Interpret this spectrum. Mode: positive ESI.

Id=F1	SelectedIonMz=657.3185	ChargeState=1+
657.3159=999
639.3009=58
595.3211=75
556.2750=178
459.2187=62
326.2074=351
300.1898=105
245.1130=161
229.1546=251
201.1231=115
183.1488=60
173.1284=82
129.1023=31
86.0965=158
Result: Fragments with one fitting formula: 173.1284 C8H17N2O2+, 129.1023 C6H13N2O+, 86.0965 C5H12N+. It comes off at 151 s.

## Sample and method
Organism: Bacillus subtilis
Acquired on: Q-Exactive
Study design: LC-MS/MS data from Bacillus subtilis cultures used as test data for an MZmine and GNPS tutorial. The design compares a wild type with a surfactin (srf) knockout and a post-interaction sample.
Sample: genotype: surfactin (srf) knockout
Study: SystemWide MS course MZmine-GNPS tutorial Test Data
